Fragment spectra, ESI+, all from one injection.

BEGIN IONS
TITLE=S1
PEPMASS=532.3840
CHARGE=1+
89.0598 100
133.0856 68
57.0704 55 C4H9+ (*C(C)(C)C)
121.0649 50 C8H9O+
277.2165 33 C18H29O2+ (*CCOCCOc1ccc(C(C)(C)CC(C)(C)C)cc1)
165.0908 30 C10H13O2+
403.2339 28 C20H35O8+ (*c1ccc(OCCOCCOCCOCCOCCOCCOCCO)cc1)
233.1899 23 C16H25O+ (*CCOc1ccc(C(C)(C)CC(C)(C)C)cc1)
515.3537 22
209.1180 12 C12H17O3+
END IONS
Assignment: [M+NH4]+ of C28H50O8, probably CC(C)(C)CC(C)(C)c1ccc(OCCOCCOCCOCCOCCOCCOCCO)cc1. Likely class: Benzene and substituted derivatives. Observed at 382 s.
Possible structures for C28H50O8 [M+NH4]+ (probability): CC(C)(C)CC(C)(C)c1ccc(OCCOCCOCCOCCOCCOCCOCCO)cc1: 77% | something else: 23%

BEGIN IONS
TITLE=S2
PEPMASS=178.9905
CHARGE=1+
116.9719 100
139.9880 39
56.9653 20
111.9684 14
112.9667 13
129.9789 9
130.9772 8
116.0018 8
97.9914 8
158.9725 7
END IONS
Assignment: Likely inorganic or metal-containing ion. Observed at 421 s.

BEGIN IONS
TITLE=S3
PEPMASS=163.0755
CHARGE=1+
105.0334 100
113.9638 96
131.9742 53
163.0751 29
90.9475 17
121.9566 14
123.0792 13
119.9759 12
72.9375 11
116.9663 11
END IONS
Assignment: Composition C10H11O2+; not identified further. Observed at 452 s.

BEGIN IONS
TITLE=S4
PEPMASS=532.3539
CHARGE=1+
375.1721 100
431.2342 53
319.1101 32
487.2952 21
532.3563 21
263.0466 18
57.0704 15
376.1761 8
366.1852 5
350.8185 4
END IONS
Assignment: Candidate ion formulas, none certain: C31H51NO4P+ 0.71. The first would be C31H50NO4P as [M+H]+. Assuming C31H51NO4P+: assigned ions: 487.2952 C29H44O4P+, 431.2342 C25H36O4P+, 375.1721 C21H28O4P+, 319.1101 C17H20O4P+, 263.0466 C13H12O4P+, 57.0704 C4H9+. Precursor loses C2H7N to 487.2952. Observed at 454 s.

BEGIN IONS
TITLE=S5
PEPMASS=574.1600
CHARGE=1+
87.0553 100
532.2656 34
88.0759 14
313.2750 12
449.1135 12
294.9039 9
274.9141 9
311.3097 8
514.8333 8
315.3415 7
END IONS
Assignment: Fragments with one fitting formula: 88.0759 C4H10NO+, 87.0553 C3H7N2O+. Observed at 456 s.

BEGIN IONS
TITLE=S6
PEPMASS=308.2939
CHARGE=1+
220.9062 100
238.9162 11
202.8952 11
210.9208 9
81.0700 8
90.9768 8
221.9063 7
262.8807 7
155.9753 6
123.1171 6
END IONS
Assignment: Ion formula probably C20H38NO+. May be an in-source fragment. Much of the strong signal is not assigned to this ion. Observed at 473 s.

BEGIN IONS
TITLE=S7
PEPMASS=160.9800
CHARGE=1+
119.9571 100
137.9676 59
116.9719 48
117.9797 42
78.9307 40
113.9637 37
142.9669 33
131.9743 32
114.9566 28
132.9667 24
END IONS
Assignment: Likely inorganic or metal-containing ion. Observed at 713 s.

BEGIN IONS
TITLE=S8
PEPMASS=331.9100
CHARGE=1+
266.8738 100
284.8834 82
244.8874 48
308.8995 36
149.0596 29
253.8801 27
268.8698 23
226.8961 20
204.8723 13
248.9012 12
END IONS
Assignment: Likely inorganic or metal-containing ion. Observed at 737 s.

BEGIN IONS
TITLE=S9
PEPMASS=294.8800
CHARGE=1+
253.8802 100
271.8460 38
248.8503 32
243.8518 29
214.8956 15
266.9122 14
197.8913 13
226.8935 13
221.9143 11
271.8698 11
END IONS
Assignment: Likely inorganic or metal-containing ion. Observed at 746 s.

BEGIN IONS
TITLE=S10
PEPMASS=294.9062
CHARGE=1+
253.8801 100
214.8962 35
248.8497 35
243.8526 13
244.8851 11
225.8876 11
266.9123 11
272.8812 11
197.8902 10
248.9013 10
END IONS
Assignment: Likely inorganic or metal-containing ion. Observed at 746 s.

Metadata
Species: Homo sapiens
Mass spectrometer: Q Exactive
Preparation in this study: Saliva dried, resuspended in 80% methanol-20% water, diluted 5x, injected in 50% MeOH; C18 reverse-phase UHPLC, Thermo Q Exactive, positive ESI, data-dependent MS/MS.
This injection: material: saliva; extract: 80% methanol; time: 10:00 h
Dataset: SEED - Saliva Dataset
